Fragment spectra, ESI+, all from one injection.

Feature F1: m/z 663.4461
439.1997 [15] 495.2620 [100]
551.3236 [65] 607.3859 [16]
Likely Tris(2,4-di-tert-butylphenyl)phosphate, CC(C)(C)c1ccc(OP(=O)(Oc2ccc(C(C)(C)C)cc2C(C)(C)C)Oc2ccc(C(C)(C)C)cc2C(C)(C)C)c(C(C)(C)C)c1 or a close isomer (C42H63O4P, [M+H]+). Retention time: 5016 s.
Peak formulas, by exact mass: 439.1997: C26H32O4P+; 495.2620: C30H40O4P+ (C12H24 lost); 551.3236: C34H48O4P+ (C8H16 lost); 607.3859: C38H56O4P+ (C4H8 lost)
Structure candidates for C42H63O4P [M+H]+, most likely first: Tris(2,4-di-tert-butylphenyl)phosphate, CC(C)(C)c1ccc(OP(=O)(Oc2ccc(C(C)(C)C)cc2C(C)(C)C)Oc2ccc(C(C)(C)C)cc2C(C)(C)C)c(C(C)(C)C)c1, p=40%; tris(3,5-ditert-butylphenyl) phosphate, CC(C)(C)c1cc(OP(=O)(Oc2cc(C(C)(C)C)cc(C(C)(C)C)c2)Oc2cc(C(C)(C)C)cc(C(C)(C)C)c2)cc(C(C)(C)C)c1, p=4%; not listed, p=56%

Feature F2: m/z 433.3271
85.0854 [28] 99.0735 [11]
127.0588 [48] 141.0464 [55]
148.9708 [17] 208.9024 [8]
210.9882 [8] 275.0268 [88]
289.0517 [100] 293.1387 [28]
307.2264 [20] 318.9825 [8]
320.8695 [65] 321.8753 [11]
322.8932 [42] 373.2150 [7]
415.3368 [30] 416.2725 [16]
Tentative composition C27H45O4+. Much of the strong signal is not assigned to this ion. Retention time: 5020 s.

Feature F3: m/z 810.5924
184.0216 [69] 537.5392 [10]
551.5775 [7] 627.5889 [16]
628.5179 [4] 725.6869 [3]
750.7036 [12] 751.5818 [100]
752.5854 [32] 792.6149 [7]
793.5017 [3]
Tentative composition C46H85NO8P+. A better scan would help confirm this. Retention time: 5021 s.

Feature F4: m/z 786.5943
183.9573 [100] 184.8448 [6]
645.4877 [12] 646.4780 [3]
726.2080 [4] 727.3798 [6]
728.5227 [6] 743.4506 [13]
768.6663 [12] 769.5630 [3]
Tentative composition C44H85NO8P+. A better scan would help confirm this. Retention time: 5027 s.

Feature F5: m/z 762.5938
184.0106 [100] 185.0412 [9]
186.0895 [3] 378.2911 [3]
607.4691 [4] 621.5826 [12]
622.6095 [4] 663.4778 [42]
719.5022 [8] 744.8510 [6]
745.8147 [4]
Tentative composition C42H85NO8P+. Retention time: 5028 s.

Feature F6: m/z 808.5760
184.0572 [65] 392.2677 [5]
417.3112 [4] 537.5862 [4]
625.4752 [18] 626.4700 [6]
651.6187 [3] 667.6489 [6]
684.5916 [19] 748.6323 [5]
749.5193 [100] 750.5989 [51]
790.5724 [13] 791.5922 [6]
Tentative composition C44H84NNaO8P+. Another ion of the same compound would help confirm this. Retention time: 5029 s.

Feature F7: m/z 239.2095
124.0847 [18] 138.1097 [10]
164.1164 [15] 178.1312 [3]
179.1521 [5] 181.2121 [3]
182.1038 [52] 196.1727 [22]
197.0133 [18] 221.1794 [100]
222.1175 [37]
Ion formula C14H27N2O+; adduct and structure open. A better scan would help confirm this. Much of the strong signal is not assigned to this ion. Retention time: 5035 s.

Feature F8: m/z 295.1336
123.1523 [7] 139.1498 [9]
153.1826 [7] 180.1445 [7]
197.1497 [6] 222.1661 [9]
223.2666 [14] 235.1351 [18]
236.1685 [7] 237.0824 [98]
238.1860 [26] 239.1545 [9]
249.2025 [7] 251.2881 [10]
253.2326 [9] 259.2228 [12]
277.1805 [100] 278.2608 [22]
Reads as siloxane background ion. A better scan would help confirm this. Retention time: 5036 s.

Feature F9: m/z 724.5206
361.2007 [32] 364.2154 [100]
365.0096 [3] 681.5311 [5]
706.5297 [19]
A weak lead: PE O-36:5, C41H74NO7P, [M+H]+. Retention time: 5041 s.
Peak formulas, by exact mass: 361.2007: C24H27NO2+•

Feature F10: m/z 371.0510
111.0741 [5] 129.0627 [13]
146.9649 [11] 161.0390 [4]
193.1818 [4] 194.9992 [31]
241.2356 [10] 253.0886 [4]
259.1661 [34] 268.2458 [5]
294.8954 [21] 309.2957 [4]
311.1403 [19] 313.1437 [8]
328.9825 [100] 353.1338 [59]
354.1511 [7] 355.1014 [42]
Reads as metal adduct ion. A better scan would help confirm this. Retention time: 5048 s.

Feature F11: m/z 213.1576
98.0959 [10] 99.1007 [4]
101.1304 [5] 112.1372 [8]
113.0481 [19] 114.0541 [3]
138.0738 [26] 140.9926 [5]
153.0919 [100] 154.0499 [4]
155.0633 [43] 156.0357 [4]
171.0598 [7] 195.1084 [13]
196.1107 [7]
Ion formula C11H21N2O2+; adduct and structure open. A better scan would help confirm this. Retention time: 5050 s.

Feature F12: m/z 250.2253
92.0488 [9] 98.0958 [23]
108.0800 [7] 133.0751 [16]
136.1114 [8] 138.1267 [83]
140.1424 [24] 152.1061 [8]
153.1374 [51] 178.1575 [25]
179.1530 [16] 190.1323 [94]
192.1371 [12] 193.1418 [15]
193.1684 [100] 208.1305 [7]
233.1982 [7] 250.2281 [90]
By mass alone: 153.1374 C9H17N2+, 140.1424 C9H18N+, 138.1267 C9H16N+, 136.1114 C9H14N+, 108.0800 C7H10N+, 98.0958 C6H12N+, 92.0488 C6H6N+. Formula: undetermined. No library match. Retention time: 5052 s.

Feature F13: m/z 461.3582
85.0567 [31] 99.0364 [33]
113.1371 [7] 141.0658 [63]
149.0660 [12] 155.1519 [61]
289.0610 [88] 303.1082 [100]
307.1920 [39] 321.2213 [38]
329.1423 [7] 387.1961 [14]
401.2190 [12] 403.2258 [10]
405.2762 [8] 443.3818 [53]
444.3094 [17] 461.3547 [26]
Tentative composition C29H49O4+. A better scan would help confirm this. Much of the strong signal is not assigned to this ion. Retention time: 5067 s.

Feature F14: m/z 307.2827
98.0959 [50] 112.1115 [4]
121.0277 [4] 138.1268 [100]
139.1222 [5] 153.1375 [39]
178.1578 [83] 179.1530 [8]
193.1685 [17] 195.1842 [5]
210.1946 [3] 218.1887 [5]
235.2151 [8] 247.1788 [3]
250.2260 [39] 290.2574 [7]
[M+H]+ of C18H34N4; a weak lead is CCC1CC(=NN=C2CC(C)(C)NC(C)(C)C2)CC(C)(C)N1 or something close to it. Retention time: 5069 s.
Peak formulas, by exact mass: 98.0959: C6H12N+; 138.1268: C9H16N+ (C9H19N3 lost); 139.1222: C8H15N2+ (C10H20N2 lost); 153.1375: C9H17N2+ (C9H18N2 lost); 178.1578: C12H20N+ (C6H15N3 lost); 179.1530: C11H19N2+ (C7H16N2 lost); 193.1685: C12H21N2+ (C6H14N2 lost); 195.1842: C12H23N2+ (C6H12N2 lost); 218.1887: C15H24N+ (C3H11N3 lost); 235.2151: C15H27N2+ (C3H8N2 lost); 250.2260: C15H28N3+ (C3H7N lost); 290.2574: C18H32N3+ (NH3 lost)
Structure candidates for C18H34N4 [M+H]+, most likely first: CC1(C)CC(=NN=C2CC(C)(C)NC(C)(C)C2)CC(C)(C)N1, p=22%; CCC1CC(=NN=C2CC(C)(C)NC(C)(C)C2)CC(C)(C)N1, p=9%; not listed, p=69%

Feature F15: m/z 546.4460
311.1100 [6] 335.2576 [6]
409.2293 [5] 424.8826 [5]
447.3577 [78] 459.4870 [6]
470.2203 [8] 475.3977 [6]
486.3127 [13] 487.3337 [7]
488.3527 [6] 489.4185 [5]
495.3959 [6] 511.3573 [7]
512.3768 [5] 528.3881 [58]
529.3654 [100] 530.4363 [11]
Tentative composition C34H60NO4+. Retention time: 5071 s.

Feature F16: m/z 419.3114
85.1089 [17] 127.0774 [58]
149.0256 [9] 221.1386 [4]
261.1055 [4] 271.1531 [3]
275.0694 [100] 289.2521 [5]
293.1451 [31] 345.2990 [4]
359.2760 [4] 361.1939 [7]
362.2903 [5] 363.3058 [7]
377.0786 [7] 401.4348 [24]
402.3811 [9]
Tentative composition C26H43O4+. A better scan would help confirm this. Much of the strong signal is not assigned to this ion. Retention time: 5072 s.

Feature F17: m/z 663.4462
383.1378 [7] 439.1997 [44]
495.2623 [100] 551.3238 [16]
Likely Tris(2,4-di-tert-butylphenyl)phosphate, CC(C)(C)c1ccc(OP(=O)(Oc2ccc(C(C)(C)C)cc2C(C)(C)C)Oc2ccc(C(C)(C)C)cc2C(C)(C)C)c(C(C)(C)C)c1 or a close isomer (C42H63O4P, [M+H]+). Retention time: 5084 s.
Peak formulas, by exact mass: 383.1378: C22H24O4P+; 439.1997: C26H32O4P+; 495.2623: C30H40O4P+ (C12H24 lost); 551.3238: C34H48O4P+ (C8H16 lost)
Structure candidates for C42H63O4P [M+H]+, most likely first: Tris(2,4-di-tert-butylphenyl)phosphate, CC(C)(C)c1ccc(OP(=O)(Oc2ccc(C(C)(C)C)cc2C(C)(C)C)Oc2ccc(C(C)(C)C)cc2C(C)(C)C)c(C(C)(C)C)c1, p=43%; tris(3,5-ditert-butylphenyl) phosphate, CC(C)(C)c1cc(OP(=O)(Oc2cc(C(C)(C)C)cc(C(C)(C)C)c2)Oc2cc(C(C)(C)C)cc(C(C)(C)C)c2)cc(C(C)(C)C)c1, p=3%; not listed, p=54%

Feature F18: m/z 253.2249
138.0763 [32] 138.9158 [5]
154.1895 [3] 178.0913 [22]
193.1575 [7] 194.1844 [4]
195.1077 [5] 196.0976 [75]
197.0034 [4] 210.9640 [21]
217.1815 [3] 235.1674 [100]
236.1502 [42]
Ion formula C15H29N2O+; adduct and structure open. A better scan would help confirm this. Much of the strong signal is not assigned to this ion. Retention time: 5085 s.

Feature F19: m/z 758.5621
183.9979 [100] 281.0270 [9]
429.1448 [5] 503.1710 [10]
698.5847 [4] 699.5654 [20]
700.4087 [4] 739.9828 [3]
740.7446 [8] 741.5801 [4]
Tentative composition C42H81NO8P+. A better scan would help confirm this. Much of the strong signal is not assigned to this ion. Retention time: 5088 s.

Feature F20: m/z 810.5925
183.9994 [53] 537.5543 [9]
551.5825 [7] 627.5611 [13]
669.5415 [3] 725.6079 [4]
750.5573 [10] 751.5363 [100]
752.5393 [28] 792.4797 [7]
Tentative composition C46H85NO8P+. A better scan would help confirm this. Retention time: 5089 s.

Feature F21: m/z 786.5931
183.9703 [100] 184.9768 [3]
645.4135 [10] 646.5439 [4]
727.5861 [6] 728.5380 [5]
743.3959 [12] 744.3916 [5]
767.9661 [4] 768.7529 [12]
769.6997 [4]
Tentative composition C44H85NO8P+. Much of the strong signal is not assigned to this ion. Retention time: 5095 s.

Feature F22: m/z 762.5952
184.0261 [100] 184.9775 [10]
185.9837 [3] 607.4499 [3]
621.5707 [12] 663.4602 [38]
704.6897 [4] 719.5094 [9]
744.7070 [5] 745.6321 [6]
Tentative composition C42H85NO8P+. Much of the strong signal is not assigned to this ion. Retention time: 5096 s.

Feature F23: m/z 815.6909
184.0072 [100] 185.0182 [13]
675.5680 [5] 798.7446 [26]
Tentative composition C47H96N2O6P+. Another ion of the same compound would help confirm this. Retention time: 5101 s.

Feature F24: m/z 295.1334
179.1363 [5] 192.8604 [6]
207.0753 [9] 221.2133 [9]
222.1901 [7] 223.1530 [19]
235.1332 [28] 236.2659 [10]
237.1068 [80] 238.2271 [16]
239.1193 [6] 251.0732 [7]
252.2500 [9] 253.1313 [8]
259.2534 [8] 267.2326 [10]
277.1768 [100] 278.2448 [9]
Reads as siloxane background ion. A better scan would help confirm this. Retention time: 5102 s.

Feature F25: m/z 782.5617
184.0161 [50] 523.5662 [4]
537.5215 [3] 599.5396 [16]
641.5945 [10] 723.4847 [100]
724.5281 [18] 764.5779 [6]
Tentative composition C44H81NO8P+. A better scan would help confirm this. Retention time: 5104 s.

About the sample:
Species: Mus musculus
Study design: Lipidomics of mouse lungs during normal postnatal development, comparing post-natal day 7, day 14 and adult animals. Lipid fractions from a modified Folch extraction were analysed by LC-MS/MS.
Material: lung
Strain: C57BL/6J
Method: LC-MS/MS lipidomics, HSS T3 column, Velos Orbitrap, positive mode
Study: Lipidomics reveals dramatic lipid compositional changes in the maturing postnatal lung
